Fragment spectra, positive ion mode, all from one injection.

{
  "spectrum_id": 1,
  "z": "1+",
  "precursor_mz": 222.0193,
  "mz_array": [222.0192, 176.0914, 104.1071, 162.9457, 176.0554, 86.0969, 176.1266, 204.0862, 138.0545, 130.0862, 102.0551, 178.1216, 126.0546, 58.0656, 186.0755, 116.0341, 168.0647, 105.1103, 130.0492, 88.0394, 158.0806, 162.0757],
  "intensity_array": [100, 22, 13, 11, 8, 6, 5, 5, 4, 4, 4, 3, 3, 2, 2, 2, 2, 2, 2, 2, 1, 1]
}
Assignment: Tentative composition C5H13KNO4S+. This spectrum alone may not be enough to confirm it. Retention 57 s.

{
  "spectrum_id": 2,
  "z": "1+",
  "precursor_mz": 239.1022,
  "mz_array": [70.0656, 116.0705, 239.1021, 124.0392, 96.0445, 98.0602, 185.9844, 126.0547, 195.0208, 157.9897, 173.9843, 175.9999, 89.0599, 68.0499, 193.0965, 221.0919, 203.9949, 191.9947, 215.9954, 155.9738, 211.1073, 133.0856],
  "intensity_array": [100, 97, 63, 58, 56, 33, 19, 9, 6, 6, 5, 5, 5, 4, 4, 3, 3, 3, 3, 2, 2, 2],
  "label": ["C4H8N+", "C5H10NO2+", "precursor", "C6H6NO2+", "C5H6NO+", "C5H8NO+", "", "C6H8NO2+", "", "", "", "", "C4H9O2+", "C4H6N+", "C10H13N2O2+ (CH2O2 lost)", "", "", "", "", "", "", ""]
}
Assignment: C11H15N2O4+; most likely C11H14N2O4 as [M+H]+. No structure assigned. Likely class: Carboxylic acids and derivatives. Retention 85 s.

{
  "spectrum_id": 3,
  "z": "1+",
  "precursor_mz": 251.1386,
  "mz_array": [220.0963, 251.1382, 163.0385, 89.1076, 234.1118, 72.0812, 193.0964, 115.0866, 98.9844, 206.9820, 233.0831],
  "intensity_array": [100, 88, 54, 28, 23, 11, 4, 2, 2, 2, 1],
  "label": ["C12H14NO3+ (CH5N lost)", "precursor", "C9H7O3+ (C4H12N2 lost)", "C4H13N2+", "C13H16NO3+ (NH3 lost)", "C4H10N+", "", "", "", "", ""]
}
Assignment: Tentatively Caffeoyl putrescin, NCCCCNC(=O)C=Cc1ccc(O)c(O)c1 (C13H18N2O3, [M+H]+). Likely class: Cinnamic acids and derivatives. Retention 88 s.
Possible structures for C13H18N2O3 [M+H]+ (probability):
Caffeoyl putrescin, NCCCCNC(=O)C=Cc1ccc(O)c(O)c1, p=0.59
not listed, p=0.41

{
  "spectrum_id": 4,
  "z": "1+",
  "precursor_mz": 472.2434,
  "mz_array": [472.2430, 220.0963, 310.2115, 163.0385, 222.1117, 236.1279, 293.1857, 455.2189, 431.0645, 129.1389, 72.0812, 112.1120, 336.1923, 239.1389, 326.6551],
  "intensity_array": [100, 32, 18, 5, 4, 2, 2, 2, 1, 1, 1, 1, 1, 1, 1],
  "label": ["precursor", "C12H14NO3+", "C16H28N3O3+", "C9H7O3+", "C12H16NO3+", "C13H18NO3+", "C16H25N2O3+", "", "", "", "", "", "", "", ""]
}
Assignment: Tentatively O=C(C=Cc1ccc(O)c(O)c1)NCCCNCCCCNC(=O)CCc1ccc(O)c(O)c1 (C25H33N3O6, [M+H]+). Likely class: Phenols. Retention 296 s.
Possible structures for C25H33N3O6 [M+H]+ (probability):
O=C(C=Cc1ccc(O)c(O)c1)NCCCNCCCCNC(=O)CCc1ccc(O)c(O)c1, p=0.62
not listed, p=0.38

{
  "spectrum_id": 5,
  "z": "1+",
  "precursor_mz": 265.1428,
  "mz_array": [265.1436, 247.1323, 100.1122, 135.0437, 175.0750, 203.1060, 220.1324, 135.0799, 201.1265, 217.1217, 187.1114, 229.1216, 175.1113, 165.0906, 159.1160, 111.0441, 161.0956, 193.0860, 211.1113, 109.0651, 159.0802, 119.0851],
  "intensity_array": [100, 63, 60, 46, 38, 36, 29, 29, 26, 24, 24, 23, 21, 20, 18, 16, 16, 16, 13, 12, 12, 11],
  "label": ["precursor", "C15H19O3+ (H2O lost)", "", "C8H7O2+", "C11H11O2+ (C4H10O2 lost)", "C13H15O2+ (C2H6O2 lost)", "", "C9H11O+", "C14H17O+ (CH2O2 + H2O lost)", "C14H17O2+ (CH4O2 lost)", "C13H15O+ (C2H6O3 lost)", "C15H17O2+ (2 H2O lost)", "C12H15O+ (C3H6O3 lost)", "C10H13O2+", "C12H15+", "C6H7O2+", "C11H13O+", "C11H13O3+ (C4H8O lost)", "C15H15O+ (3 H2O lost)", "C7H9O+", "C11H11O+", "C9H11+"]
}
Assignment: C15H21O4+; most likely C15H20O4 as [M+H]+. No structure assigned. Retention 313 s.

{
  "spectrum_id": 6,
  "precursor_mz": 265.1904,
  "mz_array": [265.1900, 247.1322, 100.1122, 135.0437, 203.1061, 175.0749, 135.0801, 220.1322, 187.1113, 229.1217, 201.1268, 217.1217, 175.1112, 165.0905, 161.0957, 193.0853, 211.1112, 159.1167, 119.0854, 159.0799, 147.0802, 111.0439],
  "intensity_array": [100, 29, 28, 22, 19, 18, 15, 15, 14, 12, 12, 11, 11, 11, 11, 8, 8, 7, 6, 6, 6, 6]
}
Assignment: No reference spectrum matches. No confident formula. Mass differences fit C2H7N to 220.1322. Small ions: 159.1167 C12H15+, 135.0801 C9H11O+, 119.0854 C9H11+, 111.0439 C6H7O2+, 100.1122 C6H14N+. Retention 317 s.

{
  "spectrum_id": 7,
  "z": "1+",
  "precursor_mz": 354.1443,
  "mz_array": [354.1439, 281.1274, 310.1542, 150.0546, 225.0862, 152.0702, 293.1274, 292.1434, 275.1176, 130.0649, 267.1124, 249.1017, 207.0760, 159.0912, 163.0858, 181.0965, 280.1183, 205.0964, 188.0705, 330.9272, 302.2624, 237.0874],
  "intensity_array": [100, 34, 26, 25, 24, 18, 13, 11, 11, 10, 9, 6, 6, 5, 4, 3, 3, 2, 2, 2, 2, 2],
  "label": ["precursor", "C17H17N2O2+ (C2H3NO2 lost)", "C18H20N3O2+ (CO2 lost)", "C8H8NO2+", "C10H13N2O4+", "C8H10NO2+", "C18H17N2O2+ (CH3NO2 lost)", "C18H18N3O+ (CH2O3 lost)", "C18H15N2O+ (CH5NO3 lost)", "C9H8N+", "C16H15N2O2+ (C3H5NO2 lost)", "C16H13N2O+", "C10H11N2O3+", "C10H11N2+", "C9H11N2O+", "C9H13N2O2+", "", "C11H13N2O2+", "C11H10NO2+", "", "", "C11H13N2O4+"]
}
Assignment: [M+H]+ of C19H19N3O4; a weak lead is Cc1ncc(CO)c(C2NC(C(=O)O)Cc3c2[nH]c2ccccc32)c1O or something close to it. Retention 360 s.
Possible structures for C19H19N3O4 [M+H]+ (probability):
Cc1ncc(CO)c(C2NC(C(=O)O)Cc3c2[nH]c2ccccc32)c1O, p=0.40
Cc1ncc(CO)c(C=NC(Cc2c[nH]c3ccccc23)C(=O)O)c1O, p=0.05
O=C(O)C1=CC(=CC=NC(Cc2c[nH]c3ccccc23)C(=O)O)CCN1, p=0.04
not listed, p=0.51

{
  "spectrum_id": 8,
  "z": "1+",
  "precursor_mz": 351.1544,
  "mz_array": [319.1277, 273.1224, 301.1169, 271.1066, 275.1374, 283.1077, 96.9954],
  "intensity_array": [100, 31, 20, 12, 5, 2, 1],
  "label": ["C16H19N2O5+ (CH4O lost)", "C15H17N2O3+ (C2H6O3 lost)", "", "C15H15N2O3+ (C2H8O3 lost)", "", "", ""]
}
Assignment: C17H23N2O6+; most likely C17H22N2O6 as [M+H]+. No structure assigned. Retention 372 s.

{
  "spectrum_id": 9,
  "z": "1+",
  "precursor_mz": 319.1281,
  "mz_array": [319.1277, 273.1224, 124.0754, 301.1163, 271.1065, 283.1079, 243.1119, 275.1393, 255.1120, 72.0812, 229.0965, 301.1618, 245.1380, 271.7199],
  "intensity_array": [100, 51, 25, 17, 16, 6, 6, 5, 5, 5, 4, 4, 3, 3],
  "label": ["precursor", "C15H17N2O3+ (CH2O2 lost)", "C7H10NO+", "", "C15H15N2O3+ (CH4O2 lost)", "C16H15N2O3+ (2 H2O lost)", "C14H15N2O2+ (C2H4O3 lost)", "C15H19N2O3+ (CO2 lost)", "C15H15N2O2+ (CH2O2 + H2O lost)", "C4H10N+", "C13H13N2O2+ (C3H6O3 lost)", "", "", ""]
}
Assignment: C16H19N2O5+; most likely C16H18N2O5 as [M+H]+. No structure assigned. Retention 373 s.

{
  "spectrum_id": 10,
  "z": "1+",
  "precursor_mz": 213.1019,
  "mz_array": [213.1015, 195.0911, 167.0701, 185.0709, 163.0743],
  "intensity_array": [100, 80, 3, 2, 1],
  "label": ["precursor", "C13H11N2+ (H2O lost)", "", "", ""]
}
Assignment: C13H13N2O+; most likely C13H12N2O as [M+H]+. No structure assigned. Retention 376 s.

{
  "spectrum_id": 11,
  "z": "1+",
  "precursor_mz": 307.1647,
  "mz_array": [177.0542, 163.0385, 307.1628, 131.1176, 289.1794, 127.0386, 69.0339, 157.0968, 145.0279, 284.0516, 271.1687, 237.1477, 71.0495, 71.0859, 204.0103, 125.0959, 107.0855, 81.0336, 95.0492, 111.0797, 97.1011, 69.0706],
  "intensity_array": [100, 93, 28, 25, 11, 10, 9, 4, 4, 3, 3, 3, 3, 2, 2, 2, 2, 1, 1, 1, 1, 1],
  "label": ["C10H9O3+", "C9H7O3+", "precursor", "C6H15N2O+", "", "C6H7O3+", "C4H5O+", "C7H13N2O2+", "", "", "", "", "", "", "", "", "", "", "", "", "", ""]
}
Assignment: Tentative composition C16H23N2O4+. This spectrum alone may not be enough to confirm it. Retention 389 s.

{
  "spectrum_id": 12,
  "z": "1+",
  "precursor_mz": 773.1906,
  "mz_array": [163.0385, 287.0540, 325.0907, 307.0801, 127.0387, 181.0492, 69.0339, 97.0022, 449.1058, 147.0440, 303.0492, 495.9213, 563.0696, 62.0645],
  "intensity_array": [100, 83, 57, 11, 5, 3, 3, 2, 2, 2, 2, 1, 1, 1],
  "label": ["C9H7O3+", "C15H11O6+", "C15H17O8+", "C15H15O7+", "C6H7O3+", "", "", "", "", "", "", "", "", ""]
}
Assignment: [M+H]+ of C36H36O19; a weak lead is O=C(C=Cc1ccc(O)c(O)c1)OCC1OC(Oc2c(-c3ccc(O)cc3)oc3cc(OC4OC(CO)C(O)C(O)C4O)cc(O)c3c2=O)C(O)C(O)C1O or something close to it. Likely class: Flavonoids. Retention 391 s.
Possible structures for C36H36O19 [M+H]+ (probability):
O=C(C=Cc1ccc(O)c(O)c1)OCC1OC(Oc2c(-c3ccc(O)cc3)oc3cc(OC4OC(CO)C(O)C(O)C4O)cc(O)c3c2=O)C(O)C(O)C1O, p=0.09
O=C(C=Cc1ccc(O)c(O)c1)OCC1OC(Oc2cc(O)c3c(=O)c(OC4OC(CO)C(O)C(O)C4O)c(-c4ccc(O)cc4)oc3c2)C(O)C(O)C1O (in silico), p=0.03
not listed, p=0.88

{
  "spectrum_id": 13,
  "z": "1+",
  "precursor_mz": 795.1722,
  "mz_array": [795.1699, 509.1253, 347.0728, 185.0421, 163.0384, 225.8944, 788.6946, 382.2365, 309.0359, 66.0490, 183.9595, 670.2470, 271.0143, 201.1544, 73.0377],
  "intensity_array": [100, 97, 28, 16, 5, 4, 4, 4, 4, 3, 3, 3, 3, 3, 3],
  "label": ["precursor", "C21H26NaO13+", "C15H16NaO8+", "C6H10NaO5+", "C9H7O3+", "", "", "", "", "", "", "", "", "", ""]
}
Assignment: C36H36NaO19+; most likely C36H36O19 as [M+Na]+. No structure assigned. Likely class: Flavonoids. Retention 392 s.
Possible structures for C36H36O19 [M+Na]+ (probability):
O=C(C=Cc1ccc(O)c(O)c1)OCC1OC(Oc2c(-c3ccc(O)cc3)oc3cc(OC4OC(CO)C(O)C(O)C4O)cc(O)c3c2=O)C(O)C(O)C1O, p=0.10
O=C(C=Cc1ccc(O)c(O)c1)OCC1OC(OC2C(Oc3c(-c4ccc(O)cc4)oc4cc(O)cc(O)c4c3=O)OC(CO)C(O)C2O)C(O)C(O)C1O, p=0.07
CC1OC(Oc2cc(O)c3c(=O)c(OC4OC(COC(=O)C=Cc5ccc(O)c(O)c5)C(O)C(O)C4O)c(-c4ccc(O)c(O)c4)oc3c2)C(O)C(O)C1O, p=0.07
O=C(C=Cc1ccc(O)c(O)c1)OC1C(CO)OC(OCC2OC(Oc3cc(O)c4c(=O)cc(-c5ccc(O)c(O)c5)oc4c3)C(O)C(O)C2O)C(O)C1O, p=0.05
O=C(C=Cc1ccc(O)c(O)c1)OCC1OC(OCC2OC(Oc3cc(O)c4c(=O)cc(-c5ccc(O)c(O)c5)oc4c3)C(O)C(O)C2O)C(O)C(O)C1O, p=0.05
not listed, p=0.66

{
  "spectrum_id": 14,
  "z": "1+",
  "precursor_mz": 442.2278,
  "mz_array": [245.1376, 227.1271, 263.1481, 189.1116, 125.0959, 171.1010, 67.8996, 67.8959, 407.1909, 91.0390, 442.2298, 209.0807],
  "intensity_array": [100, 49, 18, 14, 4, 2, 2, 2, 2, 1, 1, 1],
  "label": ["C12H21O5+", "C12H19O4+", "C12H23O6+", "C9H17O4+", "", "", "", "", "", "", "precursor", ""]
}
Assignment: Tentatively the lipid MGMG 9:1;O2 (C18H32O11, [M+NH4]+). Retention 401 s.

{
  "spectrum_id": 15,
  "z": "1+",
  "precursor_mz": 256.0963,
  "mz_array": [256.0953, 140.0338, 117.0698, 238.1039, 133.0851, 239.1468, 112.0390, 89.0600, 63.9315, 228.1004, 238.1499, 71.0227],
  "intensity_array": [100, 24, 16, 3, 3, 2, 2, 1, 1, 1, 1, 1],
  "label": ["precursor", "C6H6NO3+", "C9H9+", "", "", "", "C5H6NO2+", "", "", "", "", ""]
}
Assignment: C15H14NO3+; most likely C15H13NO3 as [M+H]+. No structure assigned. Retention 407 s.

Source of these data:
Organism: Solanum
MS platform: Q Exactive Plus
Preparation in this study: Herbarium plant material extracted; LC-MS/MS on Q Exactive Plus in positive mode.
Material: herbarium plant specimen
Method: positive mode, Q Exactive Plus
Project: RFA Herbarium Solanum samples 2018
